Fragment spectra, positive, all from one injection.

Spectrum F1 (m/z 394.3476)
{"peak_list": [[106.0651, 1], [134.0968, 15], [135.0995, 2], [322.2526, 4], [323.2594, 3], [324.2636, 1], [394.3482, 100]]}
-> Likely DODPA, CC(C)(C)CC(C)(C)c1ccc(Nc2ccc(C(C)(C)CC(C)(C)C)cc2)cc1 (C28H43N, [M+H]+). Class: Benzene and substituted derivatives. Observed at 846 s.
Structure candidates for C28H43N [M+H]+, most likely first: DODPA, CC(C)(C)CC(C)(C)c1ccc(Nc2ccc(C(C)(C)CC(C)(C)C)cc2)cc1 0.71 | CCCCCC(C)(C)c1ccc(Nc2ccc(C(C)(C)CCCCC)cc2)cc1 0.12 | CCC(C)(C)C(C)(C)c1ccc(Nc2ccc(C(C)(C)C(C)(C)CC)cc2)cc1 0.04 | something else 0.13
Peaks: 134.0968: C9H12N+ | 322.2526: C23H32N+ from *C(C)(C)c1ccc(Nc2ccc(C(C)(C)CC(C)(C)C)cc2)cc1 | 323.2594: C23H33N+• | 394.3482: precursor

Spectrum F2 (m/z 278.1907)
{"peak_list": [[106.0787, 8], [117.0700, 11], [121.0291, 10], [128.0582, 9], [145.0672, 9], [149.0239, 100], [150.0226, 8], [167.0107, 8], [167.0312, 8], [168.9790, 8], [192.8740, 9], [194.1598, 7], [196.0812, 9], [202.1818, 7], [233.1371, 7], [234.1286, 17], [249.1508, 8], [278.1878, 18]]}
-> Tentative composition C20H24N+. This scan alone may not settle the call. Some main peaks are unassigned, so the spectrum may be mixed. Observed at 788 s.

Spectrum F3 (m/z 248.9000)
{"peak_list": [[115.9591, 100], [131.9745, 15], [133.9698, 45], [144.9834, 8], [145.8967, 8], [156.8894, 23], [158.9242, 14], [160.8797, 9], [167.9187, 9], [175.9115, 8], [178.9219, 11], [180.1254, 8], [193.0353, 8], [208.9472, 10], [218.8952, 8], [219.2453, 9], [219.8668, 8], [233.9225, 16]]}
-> Reads as inorganic or metal-containing ion. Observed at 997 s.

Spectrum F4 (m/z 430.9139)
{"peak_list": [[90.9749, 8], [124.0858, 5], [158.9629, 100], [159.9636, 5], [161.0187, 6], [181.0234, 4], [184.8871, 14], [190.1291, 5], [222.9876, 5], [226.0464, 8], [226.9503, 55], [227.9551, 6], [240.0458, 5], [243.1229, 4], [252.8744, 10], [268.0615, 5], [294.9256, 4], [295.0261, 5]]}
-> Reads as inorganic or metal-containing ion. Observed at 972 s.

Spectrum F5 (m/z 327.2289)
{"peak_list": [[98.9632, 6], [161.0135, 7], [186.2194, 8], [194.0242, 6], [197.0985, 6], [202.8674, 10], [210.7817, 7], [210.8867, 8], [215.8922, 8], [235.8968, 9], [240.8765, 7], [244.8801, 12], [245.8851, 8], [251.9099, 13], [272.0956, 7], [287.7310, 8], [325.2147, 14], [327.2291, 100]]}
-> Tentative composition C20H32NaO2+. Another ion of the same compound would help confirm this. Observed at 827 s.

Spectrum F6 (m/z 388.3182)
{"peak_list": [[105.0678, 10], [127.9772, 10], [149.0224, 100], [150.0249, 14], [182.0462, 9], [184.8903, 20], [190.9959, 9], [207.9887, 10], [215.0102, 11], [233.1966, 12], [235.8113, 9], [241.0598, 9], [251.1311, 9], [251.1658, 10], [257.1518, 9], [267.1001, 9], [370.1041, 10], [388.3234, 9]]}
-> Tentative composition C25H42NO2+. This scan alone may not settle the call. Some main peaks are unassigned, so the spectrum may be mixed. Observed at 810 s.

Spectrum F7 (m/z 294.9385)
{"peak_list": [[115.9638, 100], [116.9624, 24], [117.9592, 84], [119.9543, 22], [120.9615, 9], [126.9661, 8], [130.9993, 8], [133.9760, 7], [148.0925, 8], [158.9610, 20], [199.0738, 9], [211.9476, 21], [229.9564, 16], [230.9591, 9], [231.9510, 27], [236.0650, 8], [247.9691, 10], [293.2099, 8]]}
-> Reads as inorganic or metal-containing ion. Observed at 909 s.

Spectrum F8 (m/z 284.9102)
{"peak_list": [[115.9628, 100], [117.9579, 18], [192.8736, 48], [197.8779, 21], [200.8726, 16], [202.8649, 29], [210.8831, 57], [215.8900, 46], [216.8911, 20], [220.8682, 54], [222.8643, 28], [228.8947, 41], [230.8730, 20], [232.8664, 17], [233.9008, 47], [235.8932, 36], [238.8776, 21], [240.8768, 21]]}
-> Reads as inorganic or metal-containing ion. Observed at 931 s.

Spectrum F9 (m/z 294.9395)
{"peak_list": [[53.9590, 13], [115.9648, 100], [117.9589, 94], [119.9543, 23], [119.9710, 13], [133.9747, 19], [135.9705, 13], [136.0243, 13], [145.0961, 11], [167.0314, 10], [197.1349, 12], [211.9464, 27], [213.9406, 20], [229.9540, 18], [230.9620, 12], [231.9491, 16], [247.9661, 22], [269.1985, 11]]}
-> Reads as inorganic or metal-containing ion. Observed at 906 s.

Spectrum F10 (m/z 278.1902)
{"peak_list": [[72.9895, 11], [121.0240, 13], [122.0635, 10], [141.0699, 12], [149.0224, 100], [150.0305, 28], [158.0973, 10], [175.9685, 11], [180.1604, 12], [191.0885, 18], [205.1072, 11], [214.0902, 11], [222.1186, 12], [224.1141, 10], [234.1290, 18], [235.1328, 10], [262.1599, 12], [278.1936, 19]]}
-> Tentative composition C20H24N+. This scan alone may not settle the call. Some main peaks are unassigned, so the spectrum may be mixed. Observed at 779 s.

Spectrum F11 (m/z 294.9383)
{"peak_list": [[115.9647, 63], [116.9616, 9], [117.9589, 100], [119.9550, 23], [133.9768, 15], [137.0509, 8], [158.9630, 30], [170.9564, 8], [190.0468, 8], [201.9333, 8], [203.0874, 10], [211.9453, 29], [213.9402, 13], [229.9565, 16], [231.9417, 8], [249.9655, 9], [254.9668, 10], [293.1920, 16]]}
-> Reads as inorganic or metal-containing ion. Observed at 915 s.

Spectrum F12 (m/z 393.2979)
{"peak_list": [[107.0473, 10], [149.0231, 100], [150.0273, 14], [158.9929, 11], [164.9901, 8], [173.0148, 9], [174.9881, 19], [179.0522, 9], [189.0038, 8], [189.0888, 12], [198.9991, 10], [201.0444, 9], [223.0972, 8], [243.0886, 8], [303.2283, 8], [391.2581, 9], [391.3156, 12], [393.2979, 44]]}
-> Tentative composition C22H42NaO4+. This scan alone may not settle the call. Observed at 803 s.

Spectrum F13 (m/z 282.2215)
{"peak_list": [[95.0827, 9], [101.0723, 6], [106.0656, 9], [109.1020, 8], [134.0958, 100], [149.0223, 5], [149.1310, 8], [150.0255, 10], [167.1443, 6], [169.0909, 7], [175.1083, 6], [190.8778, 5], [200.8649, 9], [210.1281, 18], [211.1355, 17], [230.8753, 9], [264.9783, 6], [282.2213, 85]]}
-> [M+H]+ of C20H27N; a weak lead is DBDPA, CC(C)(C)c1ccc(Nc2ccc(C(C)(C)C)cc2)cc1 or something close to it. Class: Benzene and substituted derivatives. Observed at 734 s.
Structure candidates for C20H27N [M+H]+, most likely first: DBDPA, CC(C)(C)c1ccc(Nc2ccc(C(C)(C)C)cc2)cc1 0.47 | N-phenyl-4-(2,4,4-trimethylpentan-2-yl)aniline, CC(C)(C)CC(C)(C)c1ccc(Nc2ccccc2)cc1 0.20 | something else 0.33
Peaks: 106.0656: C7H8N+ (loss of C13H20) | 134.0958: C9H12N+ (loss of C11H16) | 149.1310: C11H17+ (loss of C9H11N) | 210.1281: C15H16N+ (loss of C5H12) | 211.1355: C15H17N+• | 282.2213: precursor

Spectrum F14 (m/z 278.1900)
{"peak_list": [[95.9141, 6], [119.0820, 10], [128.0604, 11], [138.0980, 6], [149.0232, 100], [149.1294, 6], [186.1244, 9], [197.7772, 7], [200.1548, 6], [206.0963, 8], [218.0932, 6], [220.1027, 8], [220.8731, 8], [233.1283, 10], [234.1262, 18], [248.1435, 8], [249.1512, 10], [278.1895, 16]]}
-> Tentative composition C20H24N+. Some main peaks are unassigned, so the spectrum may be mixed. Observed at 813 s.

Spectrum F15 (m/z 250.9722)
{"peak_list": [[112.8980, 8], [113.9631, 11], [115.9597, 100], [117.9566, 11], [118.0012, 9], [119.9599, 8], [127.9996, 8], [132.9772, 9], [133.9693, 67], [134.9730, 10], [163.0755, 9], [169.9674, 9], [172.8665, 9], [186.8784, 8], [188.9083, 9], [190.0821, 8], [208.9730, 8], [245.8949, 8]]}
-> Reads as inorganic or metal-containing ion. Observed at 1009 s.

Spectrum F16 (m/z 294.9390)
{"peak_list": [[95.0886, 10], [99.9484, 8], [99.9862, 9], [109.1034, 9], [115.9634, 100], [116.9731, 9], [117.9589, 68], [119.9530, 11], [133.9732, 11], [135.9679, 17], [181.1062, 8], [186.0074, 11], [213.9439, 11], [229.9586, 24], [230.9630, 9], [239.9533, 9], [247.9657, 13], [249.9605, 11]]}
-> Reads as inorganic or metal-containing ion. Observed at 927 s.

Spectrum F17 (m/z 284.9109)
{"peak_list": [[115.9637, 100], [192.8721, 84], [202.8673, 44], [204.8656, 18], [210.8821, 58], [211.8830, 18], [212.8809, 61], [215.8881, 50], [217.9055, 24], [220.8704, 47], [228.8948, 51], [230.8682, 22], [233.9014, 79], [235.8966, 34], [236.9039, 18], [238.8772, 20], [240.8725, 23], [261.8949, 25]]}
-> Reads as inorganic or metal-containing ion. Observed at 917 s.

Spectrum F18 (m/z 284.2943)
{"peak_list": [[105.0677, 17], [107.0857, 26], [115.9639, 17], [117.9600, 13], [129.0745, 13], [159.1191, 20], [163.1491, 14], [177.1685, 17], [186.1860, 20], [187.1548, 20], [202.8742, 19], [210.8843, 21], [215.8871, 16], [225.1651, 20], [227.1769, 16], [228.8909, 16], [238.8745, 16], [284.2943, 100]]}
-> Tentative composition C18H38NO+. Some main peaks are unassigned, so the spectrum may be mixed. Observed at 752 s.

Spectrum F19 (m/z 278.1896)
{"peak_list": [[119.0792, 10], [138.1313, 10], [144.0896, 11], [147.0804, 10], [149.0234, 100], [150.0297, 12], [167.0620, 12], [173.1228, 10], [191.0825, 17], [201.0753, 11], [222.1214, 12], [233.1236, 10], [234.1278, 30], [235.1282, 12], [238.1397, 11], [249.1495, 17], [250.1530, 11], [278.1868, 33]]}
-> Tentative composition C20H24N+. This scan alone may not settle the call. Some main peaks are unassigned, so the spectrum may be mixed. Observed at 815 s.

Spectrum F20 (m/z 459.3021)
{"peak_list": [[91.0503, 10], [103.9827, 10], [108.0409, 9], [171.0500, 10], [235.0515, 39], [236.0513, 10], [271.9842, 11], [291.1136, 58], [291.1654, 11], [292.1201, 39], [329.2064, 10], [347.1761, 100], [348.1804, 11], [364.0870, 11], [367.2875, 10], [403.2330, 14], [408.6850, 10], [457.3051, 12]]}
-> Tentative composition C28H44O3P+. Class: Benzene and substituted derivatives. Observed at 811 s.
Peaks: 235.0515: C12H12O3P+ | 291.1136: C16H20O3P+ (loss of C12H24) | 292.1201: C16H21O3P+• | 347.1761: C20H28O3P+ (loss of C8H16)

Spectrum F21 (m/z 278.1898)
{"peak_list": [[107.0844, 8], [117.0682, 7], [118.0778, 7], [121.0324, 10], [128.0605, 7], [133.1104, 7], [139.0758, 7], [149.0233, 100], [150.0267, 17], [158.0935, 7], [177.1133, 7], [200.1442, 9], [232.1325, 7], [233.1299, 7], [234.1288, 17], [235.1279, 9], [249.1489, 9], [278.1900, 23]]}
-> Ion formula C20H24N+; adduct and structure open. This scan alone may not settle the call. Some main peaks are unassigned, so the spectrum may be mixed. Observed at 801 s.

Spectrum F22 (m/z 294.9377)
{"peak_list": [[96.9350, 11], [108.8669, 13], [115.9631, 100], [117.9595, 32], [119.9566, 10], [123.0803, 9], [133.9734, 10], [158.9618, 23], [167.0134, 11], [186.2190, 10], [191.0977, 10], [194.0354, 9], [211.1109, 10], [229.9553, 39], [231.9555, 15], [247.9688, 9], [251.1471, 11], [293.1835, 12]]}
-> Reads as inorganic or metal-containing ion. Observed at 963 s.

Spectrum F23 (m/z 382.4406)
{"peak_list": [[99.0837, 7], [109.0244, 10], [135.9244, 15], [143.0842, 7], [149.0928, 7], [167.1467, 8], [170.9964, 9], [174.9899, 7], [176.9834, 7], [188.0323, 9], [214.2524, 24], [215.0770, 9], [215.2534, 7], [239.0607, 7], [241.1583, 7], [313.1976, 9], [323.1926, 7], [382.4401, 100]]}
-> [M]+ of C26H56N; a weak lead is Didodecyl-dimethylammonium, CCCCCCCCCCCC[N+](C)(C)CCCCCCCCCCCC or something close to it. Observed at 724 s.

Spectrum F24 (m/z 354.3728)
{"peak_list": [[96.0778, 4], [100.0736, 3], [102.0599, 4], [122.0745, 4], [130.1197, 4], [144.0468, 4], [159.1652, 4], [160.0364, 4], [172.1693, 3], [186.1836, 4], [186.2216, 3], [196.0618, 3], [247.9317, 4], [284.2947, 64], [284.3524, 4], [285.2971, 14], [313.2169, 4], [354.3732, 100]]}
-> C23H48NO+; most likely C23H47NO as [M+H]+. No structure assigned. Observed at 827 s.
Structure candidates for C23H47NO [M+H]+, most likely first: N-dodecylundecanamide, CCCCCCCCCCCCNC(=O)CCCCCCCCCC 0.05 | N-(3-methylbutyl)octadecanamide, CCCCCCCCCCCCCCCCCC(=O)NCCC(C)C 0.04 | amylamine-C18:0, CCCCCCCCCCCCCCCCCC(=O)NCCCCC 0.04 | something else 0.87
Peaks: 172.1693: C10H22NO+ (loss of C13H26) | 186.1836: C11H24NO+ (loss of C12H24) | 186.2216: C12H28N+ (loss of C11H20O) | 284.2947: C18H38NO+ (loss of C5H10) | 354.3732: precursor

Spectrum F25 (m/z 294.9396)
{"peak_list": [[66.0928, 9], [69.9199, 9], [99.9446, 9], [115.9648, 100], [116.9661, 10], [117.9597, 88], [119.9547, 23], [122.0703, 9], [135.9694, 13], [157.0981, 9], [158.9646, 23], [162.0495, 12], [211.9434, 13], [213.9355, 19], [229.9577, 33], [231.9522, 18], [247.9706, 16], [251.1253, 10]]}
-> Reads as inorganic or metal-containing ion. Observed at 918 s.

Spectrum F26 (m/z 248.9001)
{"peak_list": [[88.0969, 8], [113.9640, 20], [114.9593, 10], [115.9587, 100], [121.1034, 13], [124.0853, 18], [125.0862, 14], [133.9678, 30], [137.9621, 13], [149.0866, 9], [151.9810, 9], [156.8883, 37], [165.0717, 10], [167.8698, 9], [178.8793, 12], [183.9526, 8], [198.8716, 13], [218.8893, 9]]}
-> Reads as inorganic or metal-containing ion. Observed at 993 s.

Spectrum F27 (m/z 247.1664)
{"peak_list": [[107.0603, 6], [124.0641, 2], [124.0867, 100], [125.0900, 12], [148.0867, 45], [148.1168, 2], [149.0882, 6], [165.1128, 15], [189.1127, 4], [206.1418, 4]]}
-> Tentative composition C12H19N6+. Observed at 973 s.
Peaks: 107.0603: C6H7N2+ (loss of C6H12N4) | 124.0867: C6H10N3+ (loss of C6H9N3) | 148.0867: C8H10N3+ (loss of C4H9N3) | 165.1128: C8H13N4+ (loss of C4H6N2) | 189.1127: C10H13N4+ (loss of C2H6N2)

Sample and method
The study covers: Homo sapiens, Rattus norvegicus
Mass spectrometer: maXis
Preparation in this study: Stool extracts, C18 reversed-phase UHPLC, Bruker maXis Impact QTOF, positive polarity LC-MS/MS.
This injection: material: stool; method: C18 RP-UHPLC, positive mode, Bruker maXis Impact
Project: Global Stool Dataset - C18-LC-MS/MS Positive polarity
Tags: Stool
Repository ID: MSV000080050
